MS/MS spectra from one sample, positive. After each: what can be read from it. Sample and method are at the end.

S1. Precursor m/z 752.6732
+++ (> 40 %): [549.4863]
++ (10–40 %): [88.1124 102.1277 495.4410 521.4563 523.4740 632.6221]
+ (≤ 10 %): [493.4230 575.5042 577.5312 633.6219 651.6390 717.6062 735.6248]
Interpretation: Best ion formula, uncertain: C46H90NO6+. Class: Glycerolipids. Confidence 0.76. Observed at 8.9 min.
Fragment ions: 549.4863 C35H65O4+; 523.4740 C33H63O4+; 521.4563 C33H61O4+; 495.4410 C31H59O4+; 493.4230 C31H57O4+

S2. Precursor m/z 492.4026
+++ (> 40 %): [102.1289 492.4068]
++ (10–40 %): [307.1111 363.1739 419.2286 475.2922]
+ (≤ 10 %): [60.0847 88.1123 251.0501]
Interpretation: By mass alone: 102.1289 C6H16N+. Ranked ion formulas (unconfirmed): C30H54NO4+ (score 0.11, explains 38%). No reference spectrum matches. Observed at 9.0 min.

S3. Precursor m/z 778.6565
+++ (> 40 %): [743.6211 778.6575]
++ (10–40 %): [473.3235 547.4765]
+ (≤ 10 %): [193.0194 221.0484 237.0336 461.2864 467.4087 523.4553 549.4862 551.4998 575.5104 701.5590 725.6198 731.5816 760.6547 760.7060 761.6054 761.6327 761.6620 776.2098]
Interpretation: Best ion formula, uncertain: C47H88NO7+. Observed at 9.0 min.
Fragment ions: 778.6575 C47H88NO7+ precursor; 761.6327 C47H85O7+ loss of NH3; 743.6211 C47H83O6+ loss of H2O + NH3; 551.4998 C35H67O4+; 549.4862 C35H65O4+; 467.4087 C29H55O4+

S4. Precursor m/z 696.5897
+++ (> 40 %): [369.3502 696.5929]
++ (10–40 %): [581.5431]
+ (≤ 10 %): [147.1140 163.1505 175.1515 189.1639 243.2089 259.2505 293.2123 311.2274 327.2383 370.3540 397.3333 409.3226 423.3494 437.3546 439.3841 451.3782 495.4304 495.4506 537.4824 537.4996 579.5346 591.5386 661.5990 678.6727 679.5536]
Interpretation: Likely formula C45H74O4 ([M+NH4]+, ion C45H78NO4+). Class: Steroids and steroid derivatives. Confidence 0.88. Observed at 9.1 min.
Fragment ions: 696.5929 C45H78NO4+ precursor; 579.5346 C37H71O4+ loss of C8H7N; 537.4996 C38H65O+ loss of C7H13NO3; 451.3782 C28H51O4+; 397.3333 C24H45O4+; 369.3502 C27H45+; 293.2123 C18H29O3+

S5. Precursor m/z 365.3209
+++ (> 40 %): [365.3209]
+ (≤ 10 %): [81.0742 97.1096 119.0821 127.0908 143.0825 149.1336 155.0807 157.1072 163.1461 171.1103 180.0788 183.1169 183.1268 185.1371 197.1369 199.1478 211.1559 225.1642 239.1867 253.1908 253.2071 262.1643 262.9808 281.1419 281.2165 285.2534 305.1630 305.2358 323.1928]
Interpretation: Best ion formula, uncertain: C27H41+. Observed at 9.1 min.

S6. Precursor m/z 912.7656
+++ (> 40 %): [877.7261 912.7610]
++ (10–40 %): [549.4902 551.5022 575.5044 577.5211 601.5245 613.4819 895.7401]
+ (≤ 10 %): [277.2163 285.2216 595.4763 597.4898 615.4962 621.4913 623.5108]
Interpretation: Best ion formula, uncertain: C57H102NO7+. Observed at 9.2 min.
Fragment ions: 912.7610 C57H102NO7+ precursor; 895.7401 C57H99O7+ loss of NH3; 877.7261 C57H97O6+ loss of H2O + NH3; 615.4962 C39H67O5+; 613.4819 C39H65O5+; 597.4898 C39H65O4+; 595.4763 C39H63O4+; 577.5211 C37H69O4+; 575.5044 C37H67O4+; 551.5022 C35H67O4+; 549.4902 C35H65O4+; 285.2216 C20H29O+

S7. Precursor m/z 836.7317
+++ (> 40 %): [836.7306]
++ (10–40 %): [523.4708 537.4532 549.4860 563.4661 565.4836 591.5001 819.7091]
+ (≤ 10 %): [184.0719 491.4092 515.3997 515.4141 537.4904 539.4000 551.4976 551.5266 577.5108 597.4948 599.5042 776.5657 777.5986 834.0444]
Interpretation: Likely formula C51H94O7 ([M+NH4]+, ion C51H98NO7+). Class: Glycerolipids. Confidence 0.96. Observed at 9.2 min.
Fragment ions: 836.7306 C51H98NO7+ precursor; 819.7091 C51H95O7+ loss of NH3; 591.5001 C37H67O5+; 577.5108 C36H67NO4+•; 565.4836 C35H65O5+; 563.4661 C35H63O5+; 549.4860 C35H65O4+; 537.4532 C33H61O5+; 523.4708 C33H63O4+; 491.4092 C31H55O4+

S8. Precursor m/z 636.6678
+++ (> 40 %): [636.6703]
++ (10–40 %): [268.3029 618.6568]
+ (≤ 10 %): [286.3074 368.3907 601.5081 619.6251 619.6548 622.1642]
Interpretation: Tentatively N-[(2S,3R)-3-hydroxyoctadecan-2-yl]tetracosanamide, CCCCCCCCCCCCCCCCCCCCCCCC(=O)NC(C)C(O)CCCCCCCCCCCCCCC or a related isomer (C42H85NO2, [M+H]+). Confidence 0.52. Observed at 9.4 min.
Possible structures for C42H85NO2 [M+H]+ (probability): N-[(2S,3R)-3-hydroxyoctadecan-2-yl]tetracosanamide, CCCCCCCCCCCCCCCCCCCCCCCC(=O)NC(C)C(O)CCCCCCCCCCCCCCC 0.52; N-(1-hydroxyoctadecan-2-yl)tetracosanamide, CCCCCCCCCCCCCCCCCCCCCCCC(=O)NC(CO)CCCCCCCCCCCCCCCC 0.05; something else 0.43
Fragment ions: 636.6703 C42H86NO2+ precursor; 618.6568 C42H84NO+ loss of H2O; 368.3907 C24H50NO+

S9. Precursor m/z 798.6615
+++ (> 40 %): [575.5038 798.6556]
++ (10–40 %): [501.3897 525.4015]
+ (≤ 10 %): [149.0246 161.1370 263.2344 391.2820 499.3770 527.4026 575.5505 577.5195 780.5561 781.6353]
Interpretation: Best ion formula, uncertain: C50H88NO6+. Confidence 0.89. Observed at 9.4 min.
Fragment ions: 798.6556 C50H88NO6+ precursor; 577.5195 C37H69O4+; 575.5038 C37H67O4+; 525.4015 C30H55NO6+•; 499.3770 C32H51O4+; 391.2820 C24H39O4+

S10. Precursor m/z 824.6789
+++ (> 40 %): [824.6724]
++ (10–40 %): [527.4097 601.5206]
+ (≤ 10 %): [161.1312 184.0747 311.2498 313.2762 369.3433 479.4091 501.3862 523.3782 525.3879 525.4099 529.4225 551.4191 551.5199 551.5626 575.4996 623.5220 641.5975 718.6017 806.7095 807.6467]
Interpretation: Best ion formula, uncertain: C52H90NO6+. Observed at 9.5 min.
Fragment ions: 824.6724 C52H90NO6+ precursor; 718.6017 C44H80NO6+ loss of C8H10; 623.5220 C38H71O6+; 601.5206 C39H69O4+; 575.4996 C37H67O4+; 551.5199 C39H67O+; 551.4191 C32H57NO6+•; 529.4225 C34H57O4+; 527.4097 C34H55O4+; 479.4091 C30H55O4+; 184.0747 C12H10NO+

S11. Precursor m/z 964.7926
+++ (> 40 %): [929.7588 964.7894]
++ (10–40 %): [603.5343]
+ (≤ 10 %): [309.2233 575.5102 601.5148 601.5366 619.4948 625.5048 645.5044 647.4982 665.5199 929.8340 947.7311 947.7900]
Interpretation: Best ion formula, uncertain: C61H106NO7+. Observed at 9.5 min.
Fragment ions: 964.7894 C61H106NO7+ precursor; 947.7900 C61H105NO6+•; 929.7588 C61H101O6+ loss of H2O + NH3; 645.5044 C40H69O6+; 625.5048 C37H69O7+; 619.4948 C38H67O6+; 603.5343 C39H71O4+; 601.5148 C39H69O4+; 309.2233 C22H29O+

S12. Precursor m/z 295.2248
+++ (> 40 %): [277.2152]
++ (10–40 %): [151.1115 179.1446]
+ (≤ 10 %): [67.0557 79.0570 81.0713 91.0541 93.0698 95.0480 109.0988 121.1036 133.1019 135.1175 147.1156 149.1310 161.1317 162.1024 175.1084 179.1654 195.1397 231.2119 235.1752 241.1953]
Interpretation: Mass differences fit H2O to 277.2152. Formula: undetermined. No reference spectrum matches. Observed at 9.5 min.

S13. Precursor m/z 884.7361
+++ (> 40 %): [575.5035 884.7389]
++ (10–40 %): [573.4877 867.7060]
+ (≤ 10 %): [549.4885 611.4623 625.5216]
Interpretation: Best ion formula, uncertain: C55H98NO7+. Observed at 9.6 min.
Fragment ions: 884.7389 C55H98NO7+ precursor; 867.7060 C55H95O7+ loss of NH3; 575.5035 C37H67O4+; 573.4877 C37H65O4+

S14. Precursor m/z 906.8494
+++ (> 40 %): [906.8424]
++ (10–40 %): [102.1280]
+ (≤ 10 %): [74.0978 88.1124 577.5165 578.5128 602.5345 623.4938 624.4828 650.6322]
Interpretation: Best ion formula, uncertain: C57H112NO6+. Class: Glycerolipids. Confidence 0.84. Observed at 10.4 min.
Fragment ions: 906.8424 C57H112NO6+ precursor; 577.5165 C37H69O4+

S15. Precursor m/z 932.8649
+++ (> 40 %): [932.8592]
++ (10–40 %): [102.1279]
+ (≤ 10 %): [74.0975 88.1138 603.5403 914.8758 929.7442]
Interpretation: Best ion formula, uncertain: C59H114NO6+. Confidence 0.80. Observed at 10.4 min.

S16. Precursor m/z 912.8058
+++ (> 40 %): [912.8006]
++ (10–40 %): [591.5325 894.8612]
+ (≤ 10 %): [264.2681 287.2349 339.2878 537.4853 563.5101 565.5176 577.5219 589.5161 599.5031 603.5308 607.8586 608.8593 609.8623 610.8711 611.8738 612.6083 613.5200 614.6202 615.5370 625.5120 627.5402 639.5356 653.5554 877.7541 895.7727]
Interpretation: The ion is C58H106NO6+. Confidence 0.99. Observed at 10.4 min.
Fragment ions: 912.8006 C58H106NO6+ precursor; 895.7727 C58H103O6+ loss of NH3; 639.5356 C42H71O4+; 615.5370 C40H71O4+; 614.6202 C42H80NO+; 613.5200 C40H69O4+; 612.6083 C42H78NO+; 603.5308 C39H71O4+; 599.5031 C39H67O4+; 591.5325 C38H71O4+; 589.5161 C38H69O4+; 565.5176 C36H69O4+; 264.2681 C18H34N+

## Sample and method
Species: Homo sapiens
Run details: material: plasma
Data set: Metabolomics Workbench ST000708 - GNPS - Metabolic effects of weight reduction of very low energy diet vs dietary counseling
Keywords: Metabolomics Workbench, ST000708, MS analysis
